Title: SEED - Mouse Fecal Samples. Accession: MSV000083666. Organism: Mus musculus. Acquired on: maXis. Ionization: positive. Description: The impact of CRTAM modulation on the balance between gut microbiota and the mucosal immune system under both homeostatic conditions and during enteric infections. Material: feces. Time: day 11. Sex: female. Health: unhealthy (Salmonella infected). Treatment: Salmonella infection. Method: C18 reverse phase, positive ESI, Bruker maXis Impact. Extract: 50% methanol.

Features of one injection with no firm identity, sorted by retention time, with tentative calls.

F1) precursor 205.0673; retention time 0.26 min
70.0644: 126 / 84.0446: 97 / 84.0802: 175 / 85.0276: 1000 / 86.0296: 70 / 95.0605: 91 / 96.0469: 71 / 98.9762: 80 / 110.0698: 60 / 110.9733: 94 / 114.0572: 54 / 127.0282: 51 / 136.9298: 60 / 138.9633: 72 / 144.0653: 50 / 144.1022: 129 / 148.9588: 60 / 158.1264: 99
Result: Low-mass fragments fit 110.0698 C5H8N3+, 84.0802 C5H10N+, 70.0644 C4H8N+. Possible markers: 84.0802 (lysine or pipecolate immonium). Formula: undetermined. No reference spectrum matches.

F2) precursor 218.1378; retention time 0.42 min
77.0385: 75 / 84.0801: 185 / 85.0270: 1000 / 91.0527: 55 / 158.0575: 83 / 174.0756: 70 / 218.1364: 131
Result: Ion formula probably C10H20NO4+.
Fragment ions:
77.0385 C6H5+
84.0801 C5H10N+
85.0270 C4H5O2+
91.0527 C7H7+
174.0756 C7H12NO4+
218.1364 C10H20NO4+ (precursor)

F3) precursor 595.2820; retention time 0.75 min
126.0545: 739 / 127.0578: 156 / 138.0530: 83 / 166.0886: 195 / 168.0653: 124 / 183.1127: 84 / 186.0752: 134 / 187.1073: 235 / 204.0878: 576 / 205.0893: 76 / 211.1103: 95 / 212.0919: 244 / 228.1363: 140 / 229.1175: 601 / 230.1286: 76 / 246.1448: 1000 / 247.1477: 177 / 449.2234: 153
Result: Ion C24H43N4O13+, likely [M+H]+ of C24H42N4O13; structure open.
Fragment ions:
126.0545 C6H8NO2+
168.0653 C8H10NO3+
183.1127 C9H15N2O2+
186.0752 C8H12NO4+
187.1073 C8H15N2O3+
204.0878 C11H12N2O2+•
211.1103 C15H15O+
212.0919 C13H12N2O+•
228.1363 C15H18NO+
229.1175 C10H17N2O4+
449.2234 C18H33N4O9+

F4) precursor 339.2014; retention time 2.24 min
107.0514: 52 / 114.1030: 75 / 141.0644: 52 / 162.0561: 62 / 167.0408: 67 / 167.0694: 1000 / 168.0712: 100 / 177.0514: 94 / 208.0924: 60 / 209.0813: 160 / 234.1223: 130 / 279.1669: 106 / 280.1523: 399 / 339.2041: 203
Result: Low-mass fragments fit 141.0644 C6H9N2O2+. Candidate ion formulas, none certain: C16H27N4O4+, score 0.08. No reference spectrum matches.

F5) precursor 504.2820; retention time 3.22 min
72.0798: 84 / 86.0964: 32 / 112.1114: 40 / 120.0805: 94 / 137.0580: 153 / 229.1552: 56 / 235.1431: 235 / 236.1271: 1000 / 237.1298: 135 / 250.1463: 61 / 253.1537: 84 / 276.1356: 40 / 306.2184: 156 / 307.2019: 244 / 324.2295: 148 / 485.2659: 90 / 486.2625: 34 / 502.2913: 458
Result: Ion C25H38N5O6+, likely [M+H]+ of C25H37N5O6; structure open. This scan alone may not settle the call.
Fragment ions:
72.0798 C4H10N+
112.1114 C7H14N+
120.0805 C8H10N+
137.0580 C8H9O2+
235.1431 C13H19N2O2+
236.1271 C13H18NO3+
253.1537 C13H21N2O3+
276.1356 C19H18NO+
306.2184 C22H28N+
324.2295 C22H30NO+

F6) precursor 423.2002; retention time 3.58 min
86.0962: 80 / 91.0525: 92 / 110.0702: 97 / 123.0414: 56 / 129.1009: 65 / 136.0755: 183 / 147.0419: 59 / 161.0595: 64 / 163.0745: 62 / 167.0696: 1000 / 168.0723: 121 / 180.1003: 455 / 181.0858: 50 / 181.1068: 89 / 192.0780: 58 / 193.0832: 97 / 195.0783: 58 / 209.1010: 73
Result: Ion C22H31O8+, likely [M+H]+ of C22H30O8; structure open. This scan alone may not settle the call.
Fragment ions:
161.0595 C10H9O2+
163.0745 C10H11O2+
167.0696 C9H11O3+
181.0858 C10H13O3+
181.1068 C7H17O5+
195.0783 C14H11O+
209.1010 C8H17O6+
Candidates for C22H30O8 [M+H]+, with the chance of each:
45% 5,5'-Dimethoxysecoisolariciresinol, COc1cc(CC(CO)C(CO)Cc2cc(OC)c(O)c(OC)c2)cc(OC)c1O
3% COc1cc(CC(O)C(O)CC(O)CCc2cc(OC)c(O)c(OC)c2)ccc1O
52% other

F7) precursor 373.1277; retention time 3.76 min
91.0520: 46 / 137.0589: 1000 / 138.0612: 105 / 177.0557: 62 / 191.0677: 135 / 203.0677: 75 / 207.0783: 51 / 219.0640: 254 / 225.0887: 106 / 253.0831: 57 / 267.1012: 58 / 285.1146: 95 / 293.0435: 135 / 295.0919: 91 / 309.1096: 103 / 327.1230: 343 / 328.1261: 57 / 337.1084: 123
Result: Ion formula probably C20H21O7+. This scan alone may not settle the call.
Fragment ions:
137.0589 C8H9O2+
207.0783 C15H11O+
219.0640 C12H11O4+
225.0887 C15H13O2+
253.0831 C16H13O3+
267.1012 C17H15O3+
293.0435 C17H9O5+
309.1096 C19H17O4+

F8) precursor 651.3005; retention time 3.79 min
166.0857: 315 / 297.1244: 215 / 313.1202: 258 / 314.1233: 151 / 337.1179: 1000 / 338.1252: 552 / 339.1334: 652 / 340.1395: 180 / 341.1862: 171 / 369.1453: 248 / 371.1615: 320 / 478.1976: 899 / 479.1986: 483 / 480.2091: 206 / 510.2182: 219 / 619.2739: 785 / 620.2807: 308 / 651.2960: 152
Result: Ion C34H43N4O9+, likely [M+H]+ of C34H42N4O9; structure open.
Fragment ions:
166.0857 C9H12NO2+
313.1202 C22H17O2+
314.1233 C14H20NO7+
337.1179 C19H17N2O4+
338.1252 C22H16N3O+
339.1334 C19H19N2O4+
369.1453 C25H21O3+
371.1615 C25H23O3+
478.1976 C31H28NO4+
479.1986 C23H31N2O9+
480.2091 C26H30N3O6+
510.2182 C27H32N3O7+
619.2739 C33H39N4O8+
620.2807 C33H40N4O8+•
651.2960 C34H43N4O9+ (precursor)
Candidates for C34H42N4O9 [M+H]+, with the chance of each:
17% COC(=O)C1C(=O)c2c([nH]c(CC3NC(=O)C(C)=C3CCO)c2C)C1c1[nH]c(CC2NC(=O)C(CCO)=C2C)c(C)c1CCC(=O)O (in silico)
83% other
